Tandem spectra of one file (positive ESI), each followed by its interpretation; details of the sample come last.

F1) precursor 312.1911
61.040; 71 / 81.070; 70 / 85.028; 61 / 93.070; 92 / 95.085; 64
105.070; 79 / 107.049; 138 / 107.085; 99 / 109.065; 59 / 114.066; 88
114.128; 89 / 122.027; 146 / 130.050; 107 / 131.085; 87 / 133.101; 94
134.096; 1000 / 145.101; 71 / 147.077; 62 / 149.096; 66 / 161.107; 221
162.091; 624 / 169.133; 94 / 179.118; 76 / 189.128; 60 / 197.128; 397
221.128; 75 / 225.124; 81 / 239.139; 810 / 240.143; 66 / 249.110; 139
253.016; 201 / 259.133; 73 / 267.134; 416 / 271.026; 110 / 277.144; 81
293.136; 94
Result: Tentative composition C15H26N3O4+. Another ion of the same compound would help confirm this. Estimated probability 0.88. tR 3.0 min.
Annotated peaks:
267.134 = C13H19N2O4+ (loss of C2H7N)
239.139 = C12H19N2O3+ (loss of C3H7NO)
225.124 = C11H17N2O3+ (loss of C4H9NO)
221.128 = C12H17N2O2+ (loss of C3H9NO2)
197.128 = C10H17N2O2+
189.128 = C13H17O+
179.118 = C10H15N2O+
169.133 = C9H17N2O+
162.091 = C10H12NO+
161.107 = C10H13N2+
149.096 = C10H13O+
147.077 = C5H11N2O3+
145.101 = C11H13+
134.096 = C9H12N+
133.101 = C10H13+
131.085 = C10H11+
130.050 = C5H8NO3+
114.128 = C7H16N+
114.066 = C4H8N3O+
109.065 = C7H9O+
107.085 = C8H11+
107.049 = C7H7O+
105.070 = C8H9+
95.085 = C7H11+
93.070 = C7H9+
85.028 = C4H5O2+
81.070 = C6H9+

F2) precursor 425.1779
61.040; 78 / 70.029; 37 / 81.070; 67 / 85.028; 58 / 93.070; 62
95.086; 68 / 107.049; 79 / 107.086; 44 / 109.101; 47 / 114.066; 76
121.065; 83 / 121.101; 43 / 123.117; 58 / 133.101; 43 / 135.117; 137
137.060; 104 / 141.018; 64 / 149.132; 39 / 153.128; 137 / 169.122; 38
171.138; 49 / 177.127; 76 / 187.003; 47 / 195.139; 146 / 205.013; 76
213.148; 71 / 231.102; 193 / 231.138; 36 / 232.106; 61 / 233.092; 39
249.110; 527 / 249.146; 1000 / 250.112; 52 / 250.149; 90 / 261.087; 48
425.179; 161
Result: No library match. No confident formula. Mass differences fit C6H8O6 to 249.146. By mass alone: 153.128 C10H17O+, 135.117 C10H15+, 123.117 C9H15+, 121.065 C8H9O+, 107.049 C7H7O+, 95.086 C7H11+, 93.070 C7H9+, 85.028 C4H5O2+, 81.070 C6H9+. tR 3.0 min.

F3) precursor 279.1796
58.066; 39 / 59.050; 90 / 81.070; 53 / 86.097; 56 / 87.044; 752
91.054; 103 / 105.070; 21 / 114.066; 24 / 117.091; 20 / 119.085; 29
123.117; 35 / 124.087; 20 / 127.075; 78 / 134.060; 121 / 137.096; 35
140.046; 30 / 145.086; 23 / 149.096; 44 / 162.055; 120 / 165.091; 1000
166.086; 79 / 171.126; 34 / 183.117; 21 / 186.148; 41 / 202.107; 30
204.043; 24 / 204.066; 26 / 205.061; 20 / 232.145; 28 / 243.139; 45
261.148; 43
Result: Ion C13H27O6+, likely [M+H]+ of C13H26O6; structure open. A better scan would help confirm this. Estimated probability 0.82. tR 3.1 min.
Annotated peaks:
165.091 = C10H13O2+
149.096 = C10H13O+
127.075 = C7H11O2+
91.054 = C7H7+
87.044 = C4H7O2+
81.070 = C6H9+
59.050 = C3H7O+

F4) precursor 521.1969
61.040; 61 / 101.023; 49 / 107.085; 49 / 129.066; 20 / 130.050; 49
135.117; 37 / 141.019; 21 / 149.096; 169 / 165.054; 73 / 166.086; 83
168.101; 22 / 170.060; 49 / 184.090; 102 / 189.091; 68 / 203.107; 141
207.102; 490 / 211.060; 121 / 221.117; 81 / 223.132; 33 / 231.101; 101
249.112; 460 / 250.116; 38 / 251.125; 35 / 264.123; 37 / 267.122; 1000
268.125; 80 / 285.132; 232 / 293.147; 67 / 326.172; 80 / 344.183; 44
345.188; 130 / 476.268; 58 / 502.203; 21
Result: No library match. Formula candidates: C21H33N2O13+, score 0.66. Assuming C21H33N2O13+: fragment formulas: 285.132 C14H21O6+, 267.122 C14H19O5+, 249.112 C14H17O4+, 231.101 C14H15O3+, 221.117 C13H17O3+, 211.060 C10H11O5+, 207.102 C12H15O3+, 203.107 C13H15O2+, 189.091 C12H13O2+, 170.060 C11H8NO+, 166.086 C9H12NO2+, 165.054 C9H9O3+, 149.096 C10H13O+, 130.050 C5H8NO3+, 107.085 C8H11+, 101.023 C4H5O3+. tR 3.2 min.

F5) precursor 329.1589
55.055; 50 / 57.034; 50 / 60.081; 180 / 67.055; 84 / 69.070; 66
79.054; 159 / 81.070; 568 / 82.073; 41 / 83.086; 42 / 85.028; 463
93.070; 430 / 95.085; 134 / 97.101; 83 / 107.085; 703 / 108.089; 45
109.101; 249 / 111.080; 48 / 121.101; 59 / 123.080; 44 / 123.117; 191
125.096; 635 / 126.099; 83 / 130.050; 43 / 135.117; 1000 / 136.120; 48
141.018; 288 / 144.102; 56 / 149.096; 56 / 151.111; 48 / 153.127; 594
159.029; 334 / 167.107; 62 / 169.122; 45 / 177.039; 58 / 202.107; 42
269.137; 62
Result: Tentative composition C16H25O7+. Another ion of the same compound would help confirm this. Estimated probability 0.83. tR 3.2 min.
Annotated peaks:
269.137 = C14H21O5+ (loss of C2H4O2)
177.039 = C6H9O6+
169.122 = C10H17O2+
167.107 = C10H15O2+
159.029 = C6H7O5+
153.127 = C10H17O+
151.111 = C10H15O+
149.096 = C10H13O+
141.018 = C6H5O4+
135.117 = C10H15+
125.096 = C8H13O+
123.117 = C9H15+
123.080 = C8H11O+
121.101 = C9H13+
111.080 = C7H11O+
109.101 = C8H13+
107.085 = C8H11+
97.101 = C7H13+
95.085 = C7H11+
93.070 = C7H9+
85.028 = C4H5O2+
83.086 = C6H11+
81.070 = C6H9+
79.054 = C6H7+
69.070 = C5H9+
67.055 = C5H7+
57.034 = C3H5O+
55.055 = C4H7+

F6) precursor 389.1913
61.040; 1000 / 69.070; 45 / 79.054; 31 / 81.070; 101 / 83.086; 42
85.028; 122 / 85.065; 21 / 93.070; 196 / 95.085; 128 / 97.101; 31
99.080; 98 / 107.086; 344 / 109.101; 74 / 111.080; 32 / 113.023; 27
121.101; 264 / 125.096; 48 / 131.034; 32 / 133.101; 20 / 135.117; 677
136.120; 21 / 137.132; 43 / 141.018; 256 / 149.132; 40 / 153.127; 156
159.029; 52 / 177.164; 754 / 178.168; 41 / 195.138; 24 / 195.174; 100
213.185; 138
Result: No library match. Formula candidates: C17H29N2O8+, score 0.50. Assuming C17H29N2O8+: main product ions: 213.185 C13H25O2+, 195.174 C13H23O+, 177.164 C13H21+, 159.029 C6H7O5+, 153.127 C10H17O+, 141.018 C6H5O4+, 137.132 C10H17+, 135.117 C10H15+, 125.096 C8H13O+, 121.101 C9H13+, 109.101 C8H13+, 107.086 C8H11+, 99.080 C6H11O+, 95.085 C7H11+, 93.070 C7H9+, 85.028 C4H5O2+, 83.086 C6H11+, 81.070 C6H9+, 69.070 C5H9+. tR 3.2 min.

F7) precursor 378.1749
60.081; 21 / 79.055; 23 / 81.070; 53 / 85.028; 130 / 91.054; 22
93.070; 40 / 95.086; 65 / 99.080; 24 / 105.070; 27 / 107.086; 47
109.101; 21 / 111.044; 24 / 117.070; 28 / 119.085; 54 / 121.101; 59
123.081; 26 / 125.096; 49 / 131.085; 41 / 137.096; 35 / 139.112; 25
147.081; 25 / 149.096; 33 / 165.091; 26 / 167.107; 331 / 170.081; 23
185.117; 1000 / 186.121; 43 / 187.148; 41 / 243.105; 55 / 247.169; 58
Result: Ion C16H28NO9+, likely [M+NH4]+ of C16H24O9; structure open. Estimated probability 0.79. tR 3.2 min.
Annotated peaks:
187.148 = C14H19+
185.117 = C10H17O3+
167.107 = C10H15O2+
131.085 = C10H11+
125.096 = C8H13O+
121.101 = C9H13+
119.085 = C9H11+
107.086 = C8H11+
95.086 = C7H11+
85.028 = C4H5O2+
81.070 = C6H9+

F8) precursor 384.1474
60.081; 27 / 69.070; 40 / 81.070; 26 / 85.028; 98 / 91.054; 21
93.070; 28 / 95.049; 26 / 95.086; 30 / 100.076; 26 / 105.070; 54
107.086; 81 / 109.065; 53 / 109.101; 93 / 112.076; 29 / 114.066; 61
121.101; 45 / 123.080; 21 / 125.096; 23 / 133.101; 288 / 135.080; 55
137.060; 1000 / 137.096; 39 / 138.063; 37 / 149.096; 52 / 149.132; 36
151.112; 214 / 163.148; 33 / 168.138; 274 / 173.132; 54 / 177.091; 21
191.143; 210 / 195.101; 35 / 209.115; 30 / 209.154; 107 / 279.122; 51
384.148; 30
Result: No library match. Formula candidates: C18H26NO6S+, score 0.46. By mass alone: 173.132 C13H17+, 168.138 C10H18NO+, 151.112 C10H15O+, 149.096 C10H13O+, 135.080 C9H11O+, 133.101 C10H13+, 114.066 C4H8N3O+, 109.101 C8H13+, 109.065 C7H9O+, 107.086 C8H11+, 105.070 C8H9+, 85.028 C4H5O2+. tR 3.3 min.

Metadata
Species: Homo sapiens
Acquired on: Q Exactive
Study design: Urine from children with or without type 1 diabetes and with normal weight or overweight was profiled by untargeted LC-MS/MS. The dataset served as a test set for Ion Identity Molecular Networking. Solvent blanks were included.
Clinical group: no diabetes, overweight
Material: urine
Method: C18 RP-UHPLC, positive mode, Q Exactive
Dataset: IIN - Seed Urine Data
Keywords: Urine, Diabetes, Human
MassIVE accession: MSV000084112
